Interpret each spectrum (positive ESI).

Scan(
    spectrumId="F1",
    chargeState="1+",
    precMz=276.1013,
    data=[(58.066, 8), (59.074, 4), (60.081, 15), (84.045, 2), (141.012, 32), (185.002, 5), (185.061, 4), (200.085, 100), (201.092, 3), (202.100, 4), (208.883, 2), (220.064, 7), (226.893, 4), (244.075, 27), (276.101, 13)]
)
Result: Losses from the precursor: CH4O to 244.075. Low-mass fragments fit 60.081 C3H10N+, 58.066 C3H8N+. Formula: undetermined. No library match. Eluted at 0.8 min.

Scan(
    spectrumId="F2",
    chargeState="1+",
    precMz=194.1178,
    data=[(58.066, 25, "C3H8N+"), (72.938, 3), (107.049, 5, "C7H7O+"), (113.964, 5), (128.987, 4), (131.974, 3), (135.044, 91, "C8H7O2+"), (141.970, 2), (143.003, 3), (170.995, 2), (177.175, 2), (194.118, 100, "precursor")]
)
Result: Tentatively (4-carboxyphenyl)methyl-trimethylazanium, C[N+](C)(C)Cc1ccc(C(=O)O)cc1 (C11H16NO2, [M]+). Eluted at 0.9 min.
Possible structures for C11H16NO2 [M]+ (probability): 57% (4-carboxyphenyl)methyl-trimethylazanium, C[N+](C)(C)Cc1ccc(C(=O)O)cc1 | 6% (3-carboxyphenyl)methyl-trimethylazanium, C[N+](C)(C)Cc1cccc(C(=O)O)c1 | 37% other

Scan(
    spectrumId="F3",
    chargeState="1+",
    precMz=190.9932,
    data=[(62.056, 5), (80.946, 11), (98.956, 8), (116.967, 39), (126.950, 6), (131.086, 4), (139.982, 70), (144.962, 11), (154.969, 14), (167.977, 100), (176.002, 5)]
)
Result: Likely inorganic or metal-containing ion. Eluted at 1.0 min.

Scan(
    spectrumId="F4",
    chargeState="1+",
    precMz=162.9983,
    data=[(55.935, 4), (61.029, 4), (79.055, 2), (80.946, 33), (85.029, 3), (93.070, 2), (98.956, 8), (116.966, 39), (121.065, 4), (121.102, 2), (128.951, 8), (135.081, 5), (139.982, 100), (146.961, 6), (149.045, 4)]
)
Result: Likely inorganic or metal-containing ion. Eluted at 0.9 min.

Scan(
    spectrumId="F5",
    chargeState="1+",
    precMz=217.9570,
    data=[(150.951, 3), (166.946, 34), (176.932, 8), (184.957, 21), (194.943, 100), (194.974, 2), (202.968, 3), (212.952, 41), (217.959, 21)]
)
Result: Likely inorganic or metal-containing ion. Eluted at 1.2 min.

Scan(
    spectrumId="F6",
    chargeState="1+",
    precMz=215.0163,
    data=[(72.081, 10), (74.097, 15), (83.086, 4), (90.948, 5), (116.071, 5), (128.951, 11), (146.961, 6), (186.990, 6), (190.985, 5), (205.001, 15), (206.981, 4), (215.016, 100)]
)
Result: Best ion formula, uncertain: C6H8NaO7+. The call may need more than this one scan. Eluted at 0.8 min.

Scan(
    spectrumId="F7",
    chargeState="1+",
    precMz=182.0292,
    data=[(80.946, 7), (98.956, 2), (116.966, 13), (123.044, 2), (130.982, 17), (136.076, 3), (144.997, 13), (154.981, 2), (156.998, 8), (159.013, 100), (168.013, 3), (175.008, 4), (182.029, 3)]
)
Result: Likely inorganic or metal-containing ion. This scan alone may not settle the call. Eluted at 0.8 min.

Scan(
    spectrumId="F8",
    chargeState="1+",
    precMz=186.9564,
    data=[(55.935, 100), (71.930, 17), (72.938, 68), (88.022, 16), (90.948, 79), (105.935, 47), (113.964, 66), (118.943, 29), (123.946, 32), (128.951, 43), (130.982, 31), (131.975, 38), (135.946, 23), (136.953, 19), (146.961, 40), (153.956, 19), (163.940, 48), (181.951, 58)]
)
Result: Likely inorganic or metal-containing ion. Eluted at 1.0 min.

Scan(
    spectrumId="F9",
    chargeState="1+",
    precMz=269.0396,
    data=[(115.037, 12, "C3H8NaO3+"), (176.992, 100, "C3H7NaO5P+"), (182.006, 2), (195.003, 31, "C3H9NaO6P+"), (213.001, 4), (251.029, 6, "C6H13NaO7P+"), (269.040, 74, "precursor")]
)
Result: Tentatively glycero-3-phospho-(1'-glycerol), O=P(O)(OCC(O)CO)OCC(O)CO (C6H15O8P, [M+Na]+). Eluted at 0.6 min.
Possible structures for C6H15O8P [M+Na]+ (probability): 51% glycero-3-phospho-(1'-glycerol), O=P(O)(OCC(O)CO)OCC(O)CO | 7% bis(1,3-dihydroxypropan-2-yl) hydrogen phosphate, O=P(O)(OC(CO)CO)OC(CO)CO | 4% O=P(O)(OCC(O)CO)OC(CO)CO | 38% other

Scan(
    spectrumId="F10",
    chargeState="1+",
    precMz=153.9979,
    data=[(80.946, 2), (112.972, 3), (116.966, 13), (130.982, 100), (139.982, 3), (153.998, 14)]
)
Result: Likely inorganic or metal-containing ion. Eluted at 0.9 min.

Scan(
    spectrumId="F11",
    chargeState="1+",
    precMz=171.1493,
    data=[(55.055, 9, "C4H7+"), (72.045, 89, "C3H6NO+"), (78.950, 3), (83.086, 26, "C6H11+"), (89.071, 100, "C3H9N2O+"), (100.112, 3), (114.971, 5), (125.023, 2), (125.096, 2), (126.956, 6), (128.951, 3), (128.986, 2), (130.982, 4), (142.146, 2), (143.002, 3), (144.966, 4), (148.977, 8), (171.149, 86, "precursor")]
)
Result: Likely formula C9H18N2O ([M+H]+, ion C9H19N2O+). Eluted at 0.9 min.
Possible structures for C9H18N2O [M+H]+ (probability): 14% 3-Cyclohexyl-1,1-dimethylurea, CN(C)C(=O)NC1CCCCC1 | 86% other

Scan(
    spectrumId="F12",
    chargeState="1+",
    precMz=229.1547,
    data=[(58.066, 3, "C3H8N+"), (60.081, 6, "C3H10N+"), (70.066, 14, "C4H8N+"), (114.055, 2, "C5H8NO2+"), (124.076, 3, "C7H10NO+"), (126.025, 1), (126.092, 1), (142.086, 24, "C7H12NO2+"), (148.978, 1), (170.081, 2, "C8H12NO3+"), (185.098, 1), (186.991, 1), (190.986, 1), (205.000, 2), (219.016, 1), (220.916, 1), (220.996, 1), (229.155, 100, "precursor")]
)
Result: Tentatively Tmap, CC(C(=O)N1CCCC1C(=O)[O-])[N+](C)(C)C (C11H21N2O3, [M]+). Likely class: Carboxylic acids and derivatives. Eluted at 0.8 min.
Possible structures for C11H20N2O3 [M]+ (probability): 69% Tmap, CC(C(=O)N1CCCC1C(=O)[O-])[N+](C)(C)C | 31% other

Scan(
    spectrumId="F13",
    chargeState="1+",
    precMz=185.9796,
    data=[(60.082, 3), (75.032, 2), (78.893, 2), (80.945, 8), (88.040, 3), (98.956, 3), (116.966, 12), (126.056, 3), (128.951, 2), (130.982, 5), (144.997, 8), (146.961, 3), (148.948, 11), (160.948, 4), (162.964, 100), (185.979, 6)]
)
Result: Likely inorganic or metal-containing ion. Eluted at 0.8 min.

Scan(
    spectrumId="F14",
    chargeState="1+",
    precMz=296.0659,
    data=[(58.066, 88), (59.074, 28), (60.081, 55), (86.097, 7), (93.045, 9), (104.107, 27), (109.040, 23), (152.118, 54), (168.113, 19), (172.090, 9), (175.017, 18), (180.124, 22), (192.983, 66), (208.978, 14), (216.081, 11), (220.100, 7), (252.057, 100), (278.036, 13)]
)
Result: The ion is C8H20KNO6P+. This ion alone may not settle the call. Eluted at 0.6 min.

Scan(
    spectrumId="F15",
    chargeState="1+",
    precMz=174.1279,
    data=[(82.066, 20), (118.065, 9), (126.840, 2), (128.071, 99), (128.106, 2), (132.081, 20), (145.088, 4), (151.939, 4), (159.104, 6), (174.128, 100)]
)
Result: The ion is C12H16N+. This scan alone may not settle the call. Eluted at 1.1 min.

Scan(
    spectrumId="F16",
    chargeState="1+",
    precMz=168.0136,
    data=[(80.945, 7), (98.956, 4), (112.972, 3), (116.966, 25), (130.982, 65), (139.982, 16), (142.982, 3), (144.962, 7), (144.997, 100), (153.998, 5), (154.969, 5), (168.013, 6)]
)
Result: Likely inorganic or metal-containing ion. Eluted at 0.9 min.

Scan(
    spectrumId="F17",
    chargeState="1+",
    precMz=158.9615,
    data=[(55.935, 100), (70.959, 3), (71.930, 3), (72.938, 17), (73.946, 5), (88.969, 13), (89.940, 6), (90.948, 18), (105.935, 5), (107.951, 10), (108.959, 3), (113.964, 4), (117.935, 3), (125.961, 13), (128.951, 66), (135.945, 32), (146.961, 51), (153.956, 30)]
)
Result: Likely inorganic or metal-containing ion. Eluted at 1.1 min.

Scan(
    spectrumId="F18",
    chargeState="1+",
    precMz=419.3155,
    data=[(50.059, 5), (57.071, 39, "C4H9+"), (66.997, 5), (71.086, 100, "C5H11+"), (74.098, 7), (85.102, 45, "C6H13+"), (149.023, 85, "C8H5O3+"), (152.110, 5), (156.960, 5), (159.022, 6), (174.075, 12), (224.212, 9), (271.300, 5, "C18H39O+")]
)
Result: Likely formula C26H42O4 ([M+H]+, ion C26H43O4+). Likely class: Benzene and substituted derivatives. Eluted at 0.7 min.
Possible structures for C26H42O4 [M+H]+ (probability): 30% Diisononyl phthalate, CC(C)CCCCCCOC(=O)c1ccccc1C(=O)OCCCCCCC(C)C | 5% Bis(3,5,5-trimethylhexyl) phthalate, CC(CCOC(=O)c1ccccc1C(=O)OCCC(C)CC(C)(C)C)CC(C)(C)C | 3% bis(2,4-dimethylheptyl) benzene-1,2-dicarboxylate, CCCC(C)CC(C)COC(=O)c1ccccc1C(=O)OCC(C)CC(C)CCC | 62% other

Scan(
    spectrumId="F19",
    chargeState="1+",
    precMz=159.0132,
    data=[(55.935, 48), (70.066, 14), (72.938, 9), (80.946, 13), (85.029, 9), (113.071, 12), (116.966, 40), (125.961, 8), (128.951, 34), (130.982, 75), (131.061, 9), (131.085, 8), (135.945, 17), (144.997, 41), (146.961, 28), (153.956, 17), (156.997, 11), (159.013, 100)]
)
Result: Likely inorganic or metal-containing ion. Eluted at 0.8 min.

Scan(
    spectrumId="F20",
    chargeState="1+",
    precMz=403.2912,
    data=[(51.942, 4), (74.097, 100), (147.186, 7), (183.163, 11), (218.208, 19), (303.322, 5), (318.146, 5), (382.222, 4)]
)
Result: Low-mass fragments fit 74.097 C4H12N+. Candidate ion formulas, none certain: C19H39N4O5+ 0.10. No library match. Eluted at 1.1 min.

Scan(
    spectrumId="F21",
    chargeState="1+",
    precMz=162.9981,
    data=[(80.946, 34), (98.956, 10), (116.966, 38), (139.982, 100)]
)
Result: Likely inorganic or metal-containing ion. Eluted at 1.4 min.

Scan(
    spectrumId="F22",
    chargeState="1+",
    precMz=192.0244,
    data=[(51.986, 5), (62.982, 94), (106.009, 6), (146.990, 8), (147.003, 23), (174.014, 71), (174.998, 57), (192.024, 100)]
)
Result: Losses from the precursor: NH3 to 174.998, H2O to 174.014, CH3NO to 147.003, C5H7NO3 to 62.982. Formula: undetermined. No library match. Eluted at 0.7 min.

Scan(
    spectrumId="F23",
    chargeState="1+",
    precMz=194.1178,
    data=[(58.066, 24, "C3H8N+"), (68.986, 3), (113.964, 3), (135.044, 82, "C8H7O2+"), (135.863, 3), (141.970, 6), (170.973, 6), (170.997, 5), (171.789, 4), (194.118, 100, "precursor")]
)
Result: Likely formula C11H15NO2 ([M+H]+, ion C11H16NO2+). This scan alone may not settle the call. Eluted at 1.2 min.
Possible structures for C11H15NO2 [M+H]+ (probability): 13% 2-phenyl-2-(propylamino)acetic acid, CCCNC(C(=O)O)c1ccccc1 | 6% 2-phenyl-2-(trimethylazaniumyl)acetate, C[N+](C)(C)C(C(=O)[O-])c1ccccc1 | 81% other

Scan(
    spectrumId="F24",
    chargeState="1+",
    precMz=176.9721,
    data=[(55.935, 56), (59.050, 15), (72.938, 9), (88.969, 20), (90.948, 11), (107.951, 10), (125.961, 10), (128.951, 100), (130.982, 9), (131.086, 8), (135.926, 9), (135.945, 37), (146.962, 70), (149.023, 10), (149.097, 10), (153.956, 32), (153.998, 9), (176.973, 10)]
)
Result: Likely inorganic or metal-containing ion. Eluted at 1.3 min.

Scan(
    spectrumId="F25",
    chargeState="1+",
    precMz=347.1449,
    data=[(80.949, 4), (120.967, 4), (164.920, 4), (169.986, 5), (170.970, 30), (182.081, 3, "C9H12NO3+"), (185.093, 7, "C8H13N2O3+"), (186.100, 15), (199.992, 8), (200.115, 10), (209.093, 4, "C10H13N2O3+"), (222.273, 4), (227.103, 9, "C10H15N2O4+"), (230.089, 5), (244.142, 6), (288.133, 4), (303.119, 41, "C12H19N2O7+"), (347.145, 100, "precursor")]
)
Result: Likely formula C14H22N2O8 ([M+H]+, ion C14H23N2O8+). This scan alone may not settle the call. Eluted at 0.7 min.
Possible structures for C14H22N2O8 [M+H]+ (probability): 12% Porphyra-334, COC1=C(NC(C(=O)O)C(C)O)CC(O)(CO)CC1=NCC(=O)O | 5% Mytilin B, COC1=C(NCC(=O)O)CC(O)(CO)CC1=NC(C(=O)O)C(C)O | 83% other

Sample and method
Species: Porphyra
Instrument: Q Exactive HF
Preparation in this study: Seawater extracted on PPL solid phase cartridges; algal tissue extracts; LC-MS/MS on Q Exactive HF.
Setting: kelp forest site 2
Material: algal tissue extract
Study: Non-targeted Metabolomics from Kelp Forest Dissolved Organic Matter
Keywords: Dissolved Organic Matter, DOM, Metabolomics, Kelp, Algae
